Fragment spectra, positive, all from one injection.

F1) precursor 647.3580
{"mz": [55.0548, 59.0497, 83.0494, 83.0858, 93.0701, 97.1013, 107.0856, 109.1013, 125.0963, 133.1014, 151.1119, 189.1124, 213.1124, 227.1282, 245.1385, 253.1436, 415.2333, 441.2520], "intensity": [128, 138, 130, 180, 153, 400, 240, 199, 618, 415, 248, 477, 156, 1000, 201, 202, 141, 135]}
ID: Low-mass fragments fit 133.1014 C10H13+, 109.1013 C8H13+, 107.0856 C8H11+, 97.1013 C7H13+, 93.0701 C7H9+, 83.0858 C6H11+, 83.0494 C5H7O+, 59.0497 C3H7O+, 55.0548 C4H7+. Candidate ion formulas, none certain: C39H51O8+ 0.40. RT = 4.7 min

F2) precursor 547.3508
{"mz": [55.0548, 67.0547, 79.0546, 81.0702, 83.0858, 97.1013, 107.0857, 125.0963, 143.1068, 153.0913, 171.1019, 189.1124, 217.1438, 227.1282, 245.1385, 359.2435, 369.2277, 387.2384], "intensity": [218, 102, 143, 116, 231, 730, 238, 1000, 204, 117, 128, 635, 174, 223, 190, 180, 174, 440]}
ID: Low-mass fragments fit 107.0857 C8H11+, 97.1013 C7H13+, 83.0858 C6H11+, 81.0702 C6H9+, 79.0546 C6H7+, 67.0547 C5H7+, 55.0548 C4H7+. Candidate ion formulas, none certain: C28H51O10+ 0.38; C27H52N2O7P+ 0.15. RT = 4.7 min

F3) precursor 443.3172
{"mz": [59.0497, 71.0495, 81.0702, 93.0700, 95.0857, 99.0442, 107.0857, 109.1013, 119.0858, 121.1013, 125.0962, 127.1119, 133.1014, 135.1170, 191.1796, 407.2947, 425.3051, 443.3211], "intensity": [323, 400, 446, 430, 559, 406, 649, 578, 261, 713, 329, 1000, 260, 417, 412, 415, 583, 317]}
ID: Ion formula C28H43O4+; adduct and structure open. This scan alone may not settle the call. RT = 4.7 min.
Assigned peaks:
m/z 59.0497 C3H7O+
m/z 71.0495 C4H7O+
m/z 81.0702 C6H9+
m/z 93.0700 C7H9+
m/z 95.0857 C7H11+
m/z 99.0442 C5H7O2+
m/z 107.0857 C8H11+
m/z 109.1013 C8H13+
m/z 119.0858 C9H11+
m/z 127.1119 C8H15O+
m/z 133.1014 C10H13+
m/z 135.1170 C10H15+
m/z 191.1796 C14H23+
m/z 407.2947 C28H39O2+ (2 H2O lost)
m/z 425.3051 C28H41O3+ (H2O lost)
m/z 443.3211 precursor

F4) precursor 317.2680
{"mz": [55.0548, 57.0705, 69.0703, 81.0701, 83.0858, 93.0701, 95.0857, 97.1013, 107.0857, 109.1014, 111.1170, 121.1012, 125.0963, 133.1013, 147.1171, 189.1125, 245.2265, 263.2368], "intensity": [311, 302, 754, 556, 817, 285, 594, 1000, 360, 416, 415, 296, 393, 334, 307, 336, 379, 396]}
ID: [M+H]+ of C18H36O4; probably 9,10-Dihydroxystearic acid, CCCCCCCCC(O)C(O)CCCCCCCC(=O)O or a near isomer. Class: Fatty Acyls. RT = 4.7 min.
Assigned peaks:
m/z 55.0548 C4H7+
m/z 57.0705 C4H9+
m/z 69.0703 C5H9+
m/z 81.0701 C6H9+
m/z 83.0858 C6H11+
m/z 93.0701 C7H9+
m/z 95.0857 C7H11+
m/z 97.1013 C7H13+
m/z 107.0857 C8H11+
m/z 109.1014 C8H13+
m/z 111.1170 C8H15+
m/z 133.1013 C10H13+
m/z 147.1171 C11H15+
m/z 189.1125 C9H17O4+
m/z 245.2265 C18H29+ (H8O4 lost)
m/z 263.2368 C18H31O+ (3 H2O lost)

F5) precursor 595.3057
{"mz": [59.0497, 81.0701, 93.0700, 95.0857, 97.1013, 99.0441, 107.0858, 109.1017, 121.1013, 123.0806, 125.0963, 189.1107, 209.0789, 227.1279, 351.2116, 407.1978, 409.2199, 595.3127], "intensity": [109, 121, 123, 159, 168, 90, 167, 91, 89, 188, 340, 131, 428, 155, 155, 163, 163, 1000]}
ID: Low-mass fragments fit 109.1017 C8H13+, 107.0858 C8H11+, 97.1013 C7H13+, 95.0857 C7H11+, 93.0700 C7H9+, 81.0701 C6H9+, 59.0497 C3H7O+. RT = 4.7 min

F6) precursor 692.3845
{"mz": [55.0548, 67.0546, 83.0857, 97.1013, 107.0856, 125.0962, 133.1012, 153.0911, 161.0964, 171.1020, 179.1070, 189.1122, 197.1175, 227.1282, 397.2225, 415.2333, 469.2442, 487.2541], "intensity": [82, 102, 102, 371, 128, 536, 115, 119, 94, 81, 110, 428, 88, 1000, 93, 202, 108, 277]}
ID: Ion C33H58NO14+, likely [M+NH4]+ of C33H54O14; structure open. This scan alone may not settle the call. RT = 4.7 min.
Assigned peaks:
m/z 55.0548 C4H7+
m/z 67.0546 C5H7+
m/z 83.0857 C6H11+
m/z 97.1013 C7H13+
m/z 107.0856 C8H11+
m/z 133.1012 C10H13+
m/z 153.0911 C9H13O2+
m/z 161.0964 C11H13O+
m/z 171.1020 C9H15O3+
m/z 179.1070 C11H15O2+
m/z 189.1122 C9H17O4+
m/z 197.1175 C11H17O3+
m/z 227.1282 C12H19O4+
m/z 397.2225 C21H33O7+
m/z 415.2333 C21H35O8+
m/z 469.2442 C24H37O9+
m/z 487.2541 C24H39O10+

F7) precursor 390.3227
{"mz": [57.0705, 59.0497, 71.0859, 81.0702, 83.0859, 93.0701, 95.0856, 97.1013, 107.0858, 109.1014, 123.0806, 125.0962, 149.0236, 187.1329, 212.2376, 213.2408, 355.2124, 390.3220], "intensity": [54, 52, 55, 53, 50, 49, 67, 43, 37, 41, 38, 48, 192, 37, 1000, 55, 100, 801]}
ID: Ion formula probably C21H44NO5+. This scan alone may not settle the call. RT = 4.7 min.
Assigned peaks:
m/z 57.0705 C4H9+
m/z 59.0497 C3H7O+
m/z 71.0859 C5H11+
m/z 81.0702 C6H9+
m/z 83.0859 C6H11+
m/z 93.0701 C7H9+
m/z 95.0856 C7H11+
m/z 97.1013 C7H13+
m/z 109.1014 C8H13+
m/z 212.2376 C14H30N+
m/z 390.3220 precursor

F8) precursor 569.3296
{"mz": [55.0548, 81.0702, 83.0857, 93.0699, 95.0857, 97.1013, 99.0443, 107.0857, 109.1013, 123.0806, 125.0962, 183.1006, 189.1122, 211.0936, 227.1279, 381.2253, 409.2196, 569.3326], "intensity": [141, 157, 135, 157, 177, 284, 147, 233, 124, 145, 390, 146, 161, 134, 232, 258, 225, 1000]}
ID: Ion formula probably C28H50NaO10+. RT = 4.7 min.
Assigned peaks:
m/z 55.0548 C4H7+
m/z 81.0702 C6H9+
m/z 83.0857 C6H11+
m/z 93.0699 C7H9+
m/z 95.0857 C7H11+
m/z 97.1013 C7H13+
m/z 99.0443 C5H7O2+
m/z 107.0857 C8H11+
m/z 109.1013 C8H13+
m/z 189.1122 C9H17O4+
m/z 211.0936 C9H16NaO4+
m/z 227.1279 C12H19O4+
m/z 381.2253 C19H34NaO6+
m/z 409.2196 C20H34NaO7+
m/z 569.3326 precursor

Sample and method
Sample origin: Homo sapiens
MS platform: Q Exactive
Preparation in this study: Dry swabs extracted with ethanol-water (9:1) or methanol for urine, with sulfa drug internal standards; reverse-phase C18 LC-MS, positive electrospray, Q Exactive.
Clinical group: healthy
Extract: ethanol-water (9:1)
Method: C18 positive ESI, Q Exactive
Material: arm skin
Title: Amerindians UrbanizationGradient
